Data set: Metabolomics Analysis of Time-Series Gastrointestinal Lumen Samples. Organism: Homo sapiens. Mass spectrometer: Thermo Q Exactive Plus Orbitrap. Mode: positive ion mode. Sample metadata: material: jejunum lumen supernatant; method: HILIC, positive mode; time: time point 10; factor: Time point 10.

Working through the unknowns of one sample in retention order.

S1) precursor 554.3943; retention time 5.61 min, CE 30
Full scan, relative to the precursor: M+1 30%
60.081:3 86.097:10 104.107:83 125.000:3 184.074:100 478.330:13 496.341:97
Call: C26H57N3O7P+; most likely C26H53N2O7P as [M+NH4]+. No structure assigned.
Peak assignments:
- 86.097 C5H12N+
- 104.107 C5H14NO+
- 184.074 C5H15NO4P+
- 478.330 C24H49NO6P+ (loss of C2H8N2O)
- 496.341 C24H51NO7P+ (loss of C2H6N2)

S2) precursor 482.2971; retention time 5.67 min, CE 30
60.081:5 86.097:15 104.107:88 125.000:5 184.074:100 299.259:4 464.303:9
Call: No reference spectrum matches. Formula: undetermined. Low-mass fragments fit 104.107 C5H14NO+, 86.097 C5H12N+. The spectrum may be mixed.

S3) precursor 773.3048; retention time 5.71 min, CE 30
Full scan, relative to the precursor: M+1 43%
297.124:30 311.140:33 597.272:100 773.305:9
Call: C40H45N4O12+; most likely C40H44N4O12 as [M+H]+. No structure assigned. Likely class: Tetrapyrroles and derivatives.
Peak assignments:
- 297.124 C17H17N2O3+
- 311.140 C18H19N2O3+
- 597.272 C34H37N4O6+
- 773.305 C40H45N4O12+ precursor
Ranked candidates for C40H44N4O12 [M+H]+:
- C=CC1=C(C)C(C=c2[nH]c(=Cc3[nH]c(C=C4NC(=O)C(C)=C4C=C)c(C)c3CCC(=O)OC3OC(C(=O)O)C(O)C(O)C3O)c(CCC(=O)OC)c2C)=NC1=O (in silico) (7%)
- C=CC1=C(C)C(=Cc2[nH]c(C=c3[nH]c(=CC4=NC(=O)C(C)=C4C=C)c(C)c3CCC(=O)OC)c(CCC(=O)OC3OC(C(=O)O)C(O)C(O)C3O)c2C)NC1=O (in silico) (4%)
- something else (89%)
